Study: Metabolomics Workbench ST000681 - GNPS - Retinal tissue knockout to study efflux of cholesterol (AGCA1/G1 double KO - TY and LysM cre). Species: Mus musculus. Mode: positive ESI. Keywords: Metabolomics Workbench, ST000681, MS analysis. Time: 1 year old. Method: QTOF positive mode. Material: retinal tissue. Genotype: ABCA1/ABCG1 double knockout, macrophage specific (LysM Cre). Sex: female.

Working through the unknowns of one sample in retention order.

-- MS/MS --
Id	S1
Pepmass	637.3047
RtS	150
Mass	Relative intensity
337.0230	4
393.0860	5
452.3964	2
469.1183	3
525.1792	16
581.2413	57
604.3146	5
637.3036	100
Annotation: Ion formula probably C33H51O8P2+. This ion alone may not settle the call. Confidence 0.76.
Annotated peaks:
  m/z 337.0230 C11H15O8P2+
  m/z 393.0860 C15H23O8P2+
  m/z 469.1183 C21H27O8P2+
  m/z 525.1792 C25H35O8P2+
  m/z 581.2413 C29H43O8P2+ (C4H8 lost)
  m/z 637.3036 C33H51O8P2+ (precursor)

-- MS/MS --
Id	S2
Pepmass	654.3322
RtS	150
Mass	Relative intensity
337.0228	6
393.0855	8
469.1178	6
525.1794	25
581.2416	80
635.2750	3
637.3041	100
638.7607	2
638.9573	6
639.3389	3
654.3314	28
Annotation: [M+NH4]+ of C33H50O8P2; best candidate, uncertain: CC(C)(C)c1ccc(OP2(=O)OCC3(CO2)COP(=O)(Oc2ccc(C(C)(C)C)cc2C(C)(C)C)OC3)c(C(C)(C)C)c1. Confidence 0.63.
Candidates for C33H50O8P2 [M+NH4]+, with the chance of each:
  CC(C)(C)c1ccc(OP2(=O)OCC3(CO2)COP(=O)(Oc2ccc(C(C)(C)C)cc2C(C)(C)C)OC3)c(C(C)(C)C)c1 63%
  something else 37%
Annotated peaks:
  m/z 337.0228 C11H15O8P2+
  m/z 393.0855 C15H23O8P2+
  m/z 469.1178 C21H27O8P2+
  m/z 525.1794 C25H35O8P2+
  m/z 581.2416 C29H43O8P2+ (C4H11N lost)
  m/z 637.3041 C33H51O8P2+ (NH3 lost)
  m/z 654.3314 C33H54NO8P2+ (precursor)

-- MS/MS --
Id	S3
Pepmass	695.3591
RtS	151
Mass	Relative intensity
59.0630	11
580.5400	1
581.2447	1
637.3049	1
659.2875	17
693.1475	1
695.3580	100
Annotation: Ion formula probably C35H57N2O8P2+. This ion alone may not settle the call.

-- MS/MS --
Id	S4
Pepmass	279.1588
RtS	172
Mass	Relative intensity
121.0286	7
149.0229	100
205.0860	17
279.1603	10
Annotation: Tentatively Dibutyl phthalate, CCCCOC(=O)c1ccccc1C(=O)OCCCC or a related isomer (C16H22O4, [M+H]+). Class: Benzene and substituted derivatives. Confidence 0.52.
Candidates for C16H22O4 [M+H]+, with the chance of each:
  Dibutyl phthalate, CCCCOC(=O)c1ccccc1C(=O)OCCCC 36%
  Octyl hydrogen phthalate, CCCCCCCCOC(=O)c1ccccc1C(=O)O 9%
  Butyl isobutyl phthalate, CCCCOC(=O)c1ccccc1C(=O)OCC(C)C 9%
  Diisobutyl phthalate, CC(C)COC(=O)c1ccccc1C(=O)OCC(C)C 6%
  something else 40%
Annotated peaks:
  m/z 121.0286 C7H5O2+
  m/z 149.0229 C8H5O3+
  m/z 205.0860 C12H13O3+ (C4H10O lost)
  m/z 279.1603 C16H23O4+ (precursor)

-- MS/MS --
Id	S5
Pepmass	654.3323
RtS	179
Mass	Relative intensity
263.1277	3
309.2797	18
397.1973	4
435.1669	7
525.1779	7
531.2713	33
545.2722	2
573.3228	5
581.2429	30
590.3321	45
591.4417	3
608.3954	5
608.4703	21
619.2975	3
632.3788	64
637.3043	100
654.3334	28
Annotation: Ion formula probably C33H54NO8P2+. This spectrum alone may not be enough to confirm it.

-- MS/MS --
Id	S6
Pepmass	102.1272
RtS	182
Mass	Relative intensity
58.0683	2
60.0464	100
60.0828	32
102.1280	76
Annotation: Ion formula probably C6H16N+. Much of the strong signal is not assigned to this ion.

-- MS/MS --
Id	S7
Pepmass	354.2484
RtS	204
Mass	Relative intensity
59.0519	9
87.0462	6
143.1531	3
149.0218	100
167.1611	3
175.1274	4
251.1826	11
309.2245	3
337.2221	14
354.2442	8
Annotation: Ion formula probably C16H36NO7+. This spectrum alone may not be enough to confirm it. Much of the strong signal is not assigned to this ion.

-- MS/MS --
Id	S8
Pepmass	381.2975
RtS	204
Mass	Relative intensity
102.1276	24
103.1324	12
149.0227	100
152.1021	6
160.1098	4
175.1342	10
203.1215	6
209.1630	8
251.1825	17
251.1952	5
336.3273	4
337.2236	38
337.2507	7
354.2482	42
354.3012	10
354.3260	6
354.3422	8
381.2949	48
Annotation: Ion formula probably C21H42NaO4+. This ion alone may not settle the call.

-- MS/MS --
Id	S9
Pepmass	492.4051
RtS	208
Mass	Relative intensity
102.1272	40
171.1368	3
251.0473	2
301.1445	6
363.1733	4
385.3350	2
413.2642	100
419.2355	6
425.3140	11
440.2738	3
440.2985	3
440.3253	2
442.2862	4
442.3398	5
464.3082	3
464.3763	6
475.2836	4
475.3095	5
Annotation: Ion formula probably C30H54NO4+. This spectrum alone may not be enough to confirm it. Much of the strong signal is not assigned to this ion.

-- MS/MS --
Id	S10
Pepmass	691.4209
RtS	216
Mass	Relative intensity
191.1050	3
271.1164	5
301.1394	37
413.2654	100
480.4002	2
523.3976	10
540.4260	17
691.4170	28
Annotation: Likely formula C40H60O8 ([M+Na]+, ion C40H60NaO8+). Confidence 0.77.
Candidates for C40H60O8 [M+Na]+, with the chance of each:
  CCC(C)C(=O)c1c(O)c(CC=C(C)C)c(O)c(C(CCCCC(C)C)c2c(O)c(CC=C(C)C)c(O)c(C(O)C(C)CC)c2O)c1O (in silico) 14%
  something else 86%
Annotated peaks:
  m/z 301.1394 C16H22NaO4+
  m/z 540.4260 C37H57NaO+•
  m/z 691.4170 C40H60NaO8+ (precursor)

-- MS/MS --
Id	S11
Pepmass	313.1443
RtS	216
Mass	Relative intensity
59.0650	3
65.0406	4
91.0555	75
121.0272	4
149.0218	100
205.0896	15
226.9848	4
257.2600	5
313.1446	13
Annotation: Ion formula C19H21O4+; adduct and structure open. A better scan would help confirm this. Much of the strong signal is not assigned to this ion.

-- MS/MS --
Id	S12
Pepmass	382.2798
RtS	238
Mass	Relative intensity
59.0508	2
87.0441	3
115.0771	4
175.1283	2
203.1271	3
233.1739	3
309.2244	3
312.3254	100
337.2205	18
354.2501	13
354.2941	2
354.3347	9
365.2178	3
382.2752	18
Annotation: Ion formula probably C18H40NO7+. This spectrum alone may not be enough to confirm it. Much of the strong signal is not assigned to this ion.

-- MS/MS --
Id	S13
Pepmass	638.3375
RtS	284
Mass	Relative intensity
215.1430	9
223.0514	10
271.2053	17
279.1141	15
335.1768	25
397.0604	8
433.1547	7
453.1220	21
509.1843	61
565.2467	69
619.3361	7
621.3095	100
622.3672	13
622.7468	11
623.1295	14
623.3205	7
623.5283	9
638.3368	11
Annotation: Ion formula probably C33H54NO7P2+. Confidence 0.59.
Candidates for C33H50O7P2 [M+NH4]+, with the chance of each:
  CC(C)(C)c1ccc(OP2OCC3(CO2)COP(=O)(Oc2ccc(C(C)(C)C)cc2C(C)(C)C)OC3)c(C(C)(C)C)c1 39%
  something else 61%
Annotated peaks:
  m/z 215.1430 C15H19O+
  m/z 223.0514 C11H12O3P+
  m/z 271.2053 C19H27O+
  m/z 279.1141 C15H20O3P+
  m/z 397.0604 C17H19O7P2+
  m/z 433.1547 C19H31O7P2+
  m/z 453.1220 C21H27O7P2+
  m/z 509.1843 C25H35O7P2+
  m/z 565.2467 C29H43O7P2+ (C4H11N lost)
  m/z 621.3095 C33H51O7P2+ (NH3 lost)
  m/z 638.3368 C33H54NO7P2+ (precursor)

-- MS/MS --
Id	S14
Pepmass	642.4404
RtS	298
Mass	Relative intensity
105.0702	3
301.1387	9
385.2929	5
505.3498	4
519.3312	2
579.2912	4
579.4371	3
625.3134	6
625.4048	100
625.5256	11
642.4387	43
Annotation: Ion formula probably C38H60NO7+. Confidence 0.51.
Candidates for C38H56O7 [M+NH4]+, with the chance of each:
  CCCCCCCCCCCCCCCC(=O)OCC(O)C1OC(c2ccc(C)cc2)OC2COC(c3ccc(C)cc3)OC21 (in silico) 10%
  something else 90%
Annotated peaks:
  m/z 385.2929 C22H41O5+
  m/z 505.3498 C30H49O6+
  m/z 625.4048 C38H57O7+ (NH3 lost)
  m/z 642.4387 C38H60NO7+ (precursor)

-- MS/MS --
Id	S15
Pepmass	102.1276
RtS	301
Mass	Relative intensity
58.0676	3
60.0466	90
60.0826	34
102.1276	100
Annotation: Ion formula probably C6H16N+. Much of the strong signal is not assigned to this ion.

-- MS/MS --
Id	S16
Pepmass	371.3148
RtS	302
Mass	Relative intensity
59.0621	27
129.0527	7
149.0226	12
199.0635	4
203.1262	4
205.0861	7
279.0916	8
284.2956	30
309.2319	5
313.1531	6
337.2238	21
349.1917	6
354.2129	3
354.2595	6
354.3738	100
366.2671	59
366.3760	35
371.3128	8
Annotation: Ion formula probably C22H43O4+. This spectrum alone may not be enough to confirm it. Much of the strong signal is not assigned to this ion.

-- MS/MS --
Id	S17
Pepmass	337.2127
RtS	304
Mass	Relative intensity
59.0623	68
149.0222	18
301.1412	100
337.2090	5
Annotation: Reads as metal adduct ion. Confidence 0.54.

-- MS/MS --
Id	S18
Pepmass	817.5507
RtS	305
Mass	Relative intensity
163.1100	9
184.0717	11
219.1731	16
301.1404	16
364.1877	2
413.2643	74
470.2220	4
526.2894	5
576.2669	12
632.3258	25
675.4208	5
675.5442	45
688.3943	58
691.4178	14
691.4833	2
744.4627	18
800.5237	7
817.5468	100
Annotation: Ion formula probably C48H73N4O7+. A better scan would help confirm this. Confidence 0.69.
Annotated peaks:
  m/z 163.1100 C9H13N3+•
  m/z 184.0717 C7H10N3O3+
  m/z 219.1731 C15H23O+
  m/z 301.1404 C13H21N2O6+
  m/z 413.2643 C21H37N2O6+
  m/z 526.2894 C29H40N3O6+
  m/z 576.2669 C32H38N3O7+
  m/z 675.4208 C42H59O7+
  m/z 688.3943 C40H54N3O7+
  m/z 800.5237 C48H70N3O7+ (NH3 lost)
  m/z 817.5468 C48H73N4O7+ (precursor)

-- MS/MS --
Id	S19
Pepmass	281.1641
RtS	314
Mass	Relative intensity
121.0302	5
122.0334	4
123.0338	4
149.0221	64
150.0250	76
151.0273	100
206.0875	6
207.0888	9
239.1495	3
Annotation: Ion formula probably C16H23O4+. What was isolated is the M+2 isotope of that ion.

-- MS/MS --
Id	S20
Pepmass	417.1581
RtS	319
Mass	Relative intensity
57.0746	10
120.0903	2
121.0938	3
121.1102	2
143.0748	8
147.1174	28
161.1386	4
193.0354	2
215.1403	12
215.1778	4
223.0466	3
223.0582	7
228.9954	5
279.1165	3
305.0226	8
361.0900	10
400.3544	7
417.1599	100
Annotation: Ion formula probably C21H31Cl2O4+. A better scan would help confirm this.

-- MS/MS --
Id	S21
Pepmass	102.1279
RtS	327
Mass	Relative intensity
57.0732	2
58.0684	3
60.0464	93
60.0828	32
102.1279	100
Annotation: Ion formula probably C6H16N+.

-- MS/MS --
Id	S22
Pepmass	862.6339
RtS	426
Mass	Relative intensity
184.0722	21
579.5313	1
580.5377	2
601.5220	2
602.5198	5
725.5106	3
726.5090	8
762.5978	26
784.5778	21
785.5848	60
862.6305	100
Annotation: Probably PC 42:6, C50H88NO8P, as [M+H]+. Confidence 0.78.
Annotated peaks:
  m/z 184.0722 C5H15NO4P+
  m/z 725.5106 C41H74O8P+
  m/z 726.5090 C40H73NO8P+
  m/z 784.5778 C48H81O6P+•
  m/z 785.5848 C48H82O6P+ (C2H7NO2 lost)
  m/z 862.6305 C50H89NO8P+ (precursor)

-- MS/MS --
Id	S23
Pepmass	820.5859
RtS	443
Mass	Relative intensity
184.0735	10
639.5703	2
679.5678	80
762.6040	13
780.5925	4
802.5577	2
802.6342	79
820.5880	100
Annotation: Ion formula C47H83NO8P+; adduct and structure open.

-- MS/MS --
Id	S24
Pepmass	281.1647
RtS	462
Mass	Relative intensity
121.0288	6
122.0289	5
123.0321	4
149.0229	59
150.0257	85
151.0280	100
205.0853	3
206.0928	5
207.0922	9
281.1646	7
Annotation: Ion formula probably C16H23O4+. What was isolated is the M+2 isotope of that ion.

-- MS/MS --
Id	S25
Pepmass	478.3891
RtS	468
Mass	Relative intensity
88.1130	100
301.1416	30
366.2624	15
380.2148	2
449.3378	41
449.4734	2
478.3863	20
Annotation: Ion formula probably C29H52NO4+. A better scan would help confirm this. Confidence 0.81.
Annotated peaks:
  m/z 88.1130 C5H14N+
  m/z 366.2624 C21H36NO4+
  m/z 478.3863 C29H52NO4+ (precursor)
